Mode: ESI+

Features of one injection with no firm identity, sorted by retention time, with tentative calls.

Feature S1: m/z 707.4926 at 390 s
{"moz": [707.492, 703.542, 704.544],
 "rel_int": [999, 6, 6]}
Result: Tentative composition C46H69NaO2P+. This scan alone may not settle the call.

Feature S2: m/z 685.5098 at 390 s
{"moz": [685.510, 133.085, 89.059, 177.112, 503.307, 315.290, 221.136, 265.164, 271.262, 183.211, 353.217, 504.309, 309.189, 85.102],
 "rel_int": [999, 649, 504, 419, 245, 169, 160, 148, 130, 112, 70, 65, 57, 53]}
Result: Tentatively CCCCCCCCCCCCCOCCOCCOCCOCCOCCOCCOCCOCCOCCOCCOCCO or a related isomer (C35H72O12, [M+H]+).
Chance of each structure for C35H72O12 [M+H]+: CCCCCCCCCCCCCOCCOCCOCCOCCOCCOCCOCCOCCOCCOCCOCCO 0.37 | CC(C)CCCCCCCCCCOCCOCCOCCOCCOCCOCCOCCOCCOCCOCCOCCO 0.04 | not listed 0.59
Assigned peaks: 89.059 C4H9O2+ | 133.085 C6H13O3+ | 177.112 C8H17O4+ | 265.164 C12H25O6+ | 271.262 C17H35O2+ | 309.189 C14H29O7+ | 685.510 C35H73O12+ (precursor)

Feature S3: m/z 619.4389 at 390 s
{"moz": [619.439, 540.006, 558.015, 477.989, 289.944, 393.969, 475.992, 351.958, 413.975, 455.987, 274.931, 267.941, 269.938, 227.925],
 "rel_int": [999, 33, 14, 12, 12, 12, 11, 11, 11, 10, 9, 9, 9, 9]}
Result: The ion is C31H64NaO10+. This ion alone may not settle the call.

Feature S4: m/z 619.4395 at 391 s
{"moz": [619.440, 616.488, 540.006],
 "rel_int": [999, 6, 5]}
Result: Tentative composition C31H64NaO10+. This ion alone may not settle the call.

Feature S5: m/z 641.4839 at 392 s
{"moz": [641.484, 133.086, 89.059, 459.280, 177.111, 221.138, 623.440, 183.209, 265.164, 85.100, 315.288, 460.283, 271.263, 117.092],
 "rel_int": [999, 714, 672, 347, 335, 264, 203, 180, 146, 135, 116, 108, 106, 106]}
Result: Tentatively C13-Alcohol-10-ethoxylate, CCCCCCCCCCCCCOCCOCCOCCOCCOCCOCCOCCOCCOCCOCCO or a related isomer (C33H68O11, [M+H]+).
Chance of each structure for C33H68O11 [M+H]+: C13-Alcohol-10-ethoxylate, CCCCCCCCCCCCCOCCOCCOCCOCCOCCOCCOCCOCCOCCOCCO 0.34 | CC(C)CCCCCCCCCCOCCOCCOCCOCCOCCOCCOCCOCCOCCOCCO 0.03 | not listed 0.63
Assigned peaks: 85.100 C6H13+ | 89.059 C4H9O2+ | 133.086 C6H13O3+ | 177.111 C8H17O4+ | 183.209 C13H27+ | 221.138 C10H21O5+ | 265.164 C12H25O6+ | 271.263 C17H35O2+ | 315.288 C19H39O3+ | 641.484 C33H69O11+ (precursor)

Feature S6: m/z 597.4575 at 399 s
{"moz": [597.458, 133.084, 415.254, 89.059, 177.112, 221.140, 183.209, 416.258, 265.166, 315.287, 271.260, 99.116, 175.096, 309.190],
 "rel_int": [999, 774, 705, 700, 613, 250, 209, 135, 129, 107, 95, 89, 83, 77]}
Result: Fragments with one fitting formula: 99.116 C7H15+, 89.059 C4H9O2+.

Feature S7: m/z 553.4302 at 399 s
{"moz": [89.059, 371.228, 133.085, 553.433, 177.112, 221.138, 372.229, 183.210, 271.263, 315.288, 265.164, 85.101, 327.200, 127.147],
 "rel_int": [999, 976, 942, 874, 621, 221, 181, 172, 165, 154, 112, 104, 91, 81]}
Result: Fragments with one fitting formula: 133.085 C6H13O3+, 127.147 C9H19+, 89.059 C4H9O2+, 85.101 C6H13+.

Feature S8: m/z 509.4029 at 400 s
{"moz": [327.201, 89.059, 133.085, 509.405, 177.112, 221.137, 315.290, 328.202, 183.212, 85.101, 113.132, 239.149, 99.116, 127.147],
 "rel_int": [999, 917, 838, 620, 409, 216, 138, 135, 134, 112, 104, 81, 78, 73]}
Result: Likely formula C27H56O8 ([M+H]+, ion C27H57O8+).
Chance of each structure for C27H56O8 [M+H]+: CCCCCCCCCCCCCOCCOCCOCCOCCOCCOCCOCCO 0.27 | CC(C)CCCCCCCCCCOCCOCCOCCOCCOCCOCCOCCO 0.11 | not listed 0.62
Assigned peaks: 85.101 C6H13+ | 99.116 C7H15+ | 113.132 C8H17+ | 127.147 C9H19+ | 239.149 C10H23O6+ | 327.201 C14H31O8+ | 509.405 C27H57O8+ (precursor)

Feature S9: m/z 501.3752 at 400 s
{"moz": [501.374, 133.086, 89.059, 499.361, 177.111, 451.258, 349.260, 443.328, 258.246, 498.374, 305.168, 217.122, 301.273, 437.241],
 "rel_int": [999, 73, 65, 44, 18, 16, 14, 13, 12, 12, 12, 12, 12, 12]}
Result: Tentative composition C26H54NaO7+. This scan alone may not settle the call.

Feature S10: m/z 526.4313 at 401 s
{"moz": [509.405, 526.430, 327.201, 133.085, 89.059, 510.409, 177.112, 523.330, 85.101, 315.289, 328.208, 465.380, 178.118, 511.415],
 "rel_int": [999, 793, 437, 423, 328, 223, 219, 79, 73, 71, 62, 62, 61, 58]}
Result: Likely formula C27H56O8 ([M+NH4]+, ion C27H60NO8+).
Chance of each structure for C27H56O8 [M+NH4]+: CCCCCCCCCCCCCOCCOCCOCCOCCOCCOCCOCCO 0.23 | CC(C)CCCCCCCCCCOCCOCCOCCOCCOCCOCCOCCO 0.16 | not listed 0.61
Assigned peaks: 85.101 C6H13+ | 327.201 C14H31O8+ | 526.430 C27H60NO8+ (precursor)

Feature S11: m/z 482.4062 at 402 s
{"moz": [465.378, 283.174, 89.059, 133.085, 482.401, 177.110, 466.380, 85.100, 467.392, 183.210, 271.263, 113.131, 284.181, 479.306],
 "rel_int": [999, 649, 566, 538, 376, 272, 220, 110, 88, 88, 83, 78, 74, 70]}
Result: Likely formula C25H52O7 ([M+NH4]+, ion C25H56NO7+).
Chance of each structure for C25H52O7 [M+NH4]+: CCCCCCCCCCCCCOCCOCCOCCOCCOCCOCCO 0.33 | CC(C)CCCCCCCCCCOCCOCCOCCOCCOCCOCCO 0.15 | not listed 0.52
Assigned peaks: 85.100 C6H13+ | 183.210 C13H27+ | 283.174 C12H27O7+ | 465.378 C25H53O7+ (NH3 lost) | 482.401 C25H56NO7+ (precursor)

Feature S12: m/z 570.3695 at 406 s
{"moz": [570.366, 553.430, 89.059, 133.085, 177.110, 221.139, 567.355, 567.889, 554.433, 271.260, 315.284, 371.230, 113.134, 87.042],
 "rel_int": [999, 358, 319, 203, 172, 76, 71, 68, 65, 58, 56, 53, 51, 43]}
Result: Fragments with one fitting formula: 133.085 C6H13O3+, 89.059 C4H9O2+.

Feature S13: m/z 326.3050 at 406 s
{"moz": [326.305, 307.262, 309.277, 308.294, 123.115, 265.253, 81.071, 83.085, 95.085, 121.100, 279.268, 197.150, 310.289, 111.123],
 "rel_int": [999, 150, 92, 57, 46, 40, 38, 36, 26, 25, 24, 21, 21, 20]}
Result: The ion is C20H40NO2+.

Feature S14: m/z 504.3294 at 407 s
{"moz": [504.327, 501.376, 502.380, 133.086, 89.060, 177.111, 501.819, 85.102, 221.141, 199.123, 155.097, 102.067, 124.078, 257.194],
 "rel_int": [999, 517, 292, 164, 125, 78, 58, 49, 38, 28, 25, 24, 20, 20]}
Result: Fragments with one fitting formula: 133.086 C6H13O3+, 89.060 C4H9O2+.

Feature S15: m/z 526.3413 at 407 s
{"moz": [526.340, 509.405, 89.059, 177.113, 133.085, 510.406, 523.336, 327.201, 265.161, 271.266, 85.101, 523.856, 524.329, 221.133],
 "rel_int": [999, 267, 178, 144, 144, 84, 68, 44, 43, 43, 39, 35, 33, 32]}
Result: Fragments with one fitting formula: 89.059 C4H9O2+, 85.101 C6H13+.

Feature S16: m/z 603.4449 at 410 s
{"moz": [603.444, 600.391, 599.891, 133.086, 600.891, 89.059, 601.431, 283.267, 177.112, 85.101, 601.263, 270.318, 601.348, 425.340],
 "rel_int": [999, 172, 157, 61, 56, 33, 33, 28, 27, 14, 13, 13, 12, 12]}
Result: Fragments with one fitting formula: 133.086 C6H13O3+, 89.059 C4H9O2+, 85.101 C6H13+.

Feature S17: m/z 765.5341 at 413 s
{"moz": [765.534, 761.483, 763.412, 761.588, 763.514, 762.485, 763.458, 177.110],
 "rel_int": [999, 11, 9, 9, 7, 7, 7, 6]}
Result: Tentative composition C38H78NaO13+. This ion alone may not settle the call.

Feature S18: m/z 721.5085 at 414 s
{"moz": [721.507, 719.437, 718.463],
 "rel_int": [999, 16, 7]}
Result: Tentative composition C36H74NaO12+. This ion alone may not settle the call.

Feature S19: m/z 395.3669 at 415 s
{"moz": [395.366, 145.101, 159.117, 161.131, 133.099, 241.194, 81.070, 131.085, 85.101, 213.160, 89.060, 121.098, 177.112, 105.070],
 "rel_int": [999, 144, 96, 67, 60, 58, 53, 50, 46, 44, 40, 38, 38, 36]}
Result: The ion is C29H47+.

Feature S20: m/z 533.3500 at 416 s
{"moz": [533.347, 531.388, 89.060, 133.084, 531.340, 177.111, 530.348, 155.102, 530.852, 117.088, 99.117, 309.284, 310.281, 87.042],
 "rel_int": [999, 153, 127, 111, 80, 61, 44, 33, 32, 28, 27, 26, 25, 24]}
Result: Fragments with one fitting formula: 99.117 C7H15+, 89.060 C4H9O2+.

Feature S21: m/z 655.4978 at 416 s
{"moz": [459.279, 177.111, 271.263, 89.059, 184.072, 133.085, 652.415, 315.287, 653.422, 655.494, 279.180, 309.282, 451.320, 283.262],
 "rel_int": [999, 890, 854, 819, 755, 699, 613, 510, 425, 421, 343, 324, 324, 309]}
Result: Fragments with one fitting formula: 89.059 C4H9O2+.

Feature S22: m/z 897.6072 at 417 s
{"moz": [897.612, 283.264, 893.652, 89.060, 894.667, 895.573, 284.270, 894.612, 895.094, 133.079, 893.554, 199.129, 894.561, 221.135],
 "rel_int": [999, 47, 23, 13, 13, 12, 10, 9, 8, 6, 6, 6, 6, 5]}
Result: Tentative composition C44H90NaO16+. This ion alone may not settle the call.

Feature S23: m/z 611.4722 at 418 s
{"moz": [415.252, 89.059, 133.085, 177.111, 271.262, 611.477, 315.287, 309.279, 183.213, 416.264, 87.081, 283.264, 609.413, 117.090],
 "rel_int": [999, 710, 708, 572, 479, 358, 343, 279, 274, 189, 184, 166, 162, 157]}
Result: Likely formula C32H66O10 ([M+H]+, ion C32H67O10+).
Chance of each structure for C32H66O10 [M+H]+: CCCCCCCCCCCCCCOCCOCCOCCOCCOCCOCCOCCOCCOCCO 0.21 | not listed 0.79
Assigned peaks: 89.059 C4H9O2+ | 117.090 C6H13O2+ | 133.085 C6H13O3+ | 177.111 C8H17O4+ | 271.262 C17H35O2+ | 315.287 C19H39O3+ | 415.252 C18H39O10+ | 611.477 C32H67O10+ (precursor)

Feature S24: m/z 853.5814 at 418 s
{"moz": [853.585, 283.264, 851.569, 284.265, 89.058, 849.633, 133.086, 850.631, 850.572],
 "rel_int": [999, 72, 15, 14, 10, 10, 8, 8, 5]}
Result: Tentative composition C42H86NaO15+. This ion alone may not settle the call.

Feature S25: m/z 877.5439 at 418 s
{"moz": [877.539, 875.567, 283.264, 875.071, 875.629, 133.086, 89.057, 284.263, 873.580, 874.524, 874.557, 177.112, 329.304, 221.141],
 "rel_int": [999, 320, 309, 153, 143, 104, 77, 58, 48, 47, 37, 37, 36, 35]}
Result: Fragments with one fitting formula: 133.086 C6H13O3+.

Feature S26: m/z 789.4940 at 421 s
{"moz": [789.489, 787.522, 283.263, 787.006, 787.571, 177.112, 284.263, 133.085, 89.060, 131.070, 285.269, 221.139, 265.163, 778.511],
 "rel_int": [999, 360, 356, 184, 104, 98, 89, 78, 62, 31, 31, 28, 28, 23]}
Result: Fragments with one fitting formula: 131.070 C6H11O3+, 89.060 C4H9O2+.

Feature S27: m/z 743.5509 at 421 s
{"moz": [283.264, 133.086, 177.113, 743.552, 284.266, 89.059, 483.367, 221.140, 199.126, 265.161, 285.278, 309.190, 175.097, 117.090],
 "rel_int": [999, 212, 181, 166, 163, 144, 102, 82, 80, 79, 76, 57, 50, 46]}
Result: Tentative composition C38H79O13+. This scan alone may not settle the call.

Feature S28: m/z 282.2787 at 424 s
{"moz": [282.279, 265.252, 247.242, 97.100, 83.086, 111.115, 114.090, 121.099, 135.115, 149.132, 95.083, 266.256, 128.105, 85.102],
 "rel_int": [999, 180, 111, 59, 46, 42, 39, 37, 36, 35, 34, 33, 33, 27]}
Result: Tentatively the lipid FA 18:1 amide (C18H35NO, [M+H]+).
Assigned peaks: 83.086 C6H11+ | 85.102 C6H13+ | 97.100 C7H13+ | 114.090 C6H12NO+ | 128.105 C7H14NO+ | 135.115 C10H15+ | 149.132 C11H17+ | 265.252 C18H33O+ (NH3 lost) | 282.279 C18H36NO+ (precursor)

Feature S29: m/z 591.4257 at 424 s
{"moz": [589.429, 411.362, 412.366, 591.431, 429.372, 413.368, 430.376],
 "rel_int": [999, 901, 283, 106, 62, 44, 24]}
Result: Likely formula C35H58O7 ([M+H]+, ion C35H59O7+).
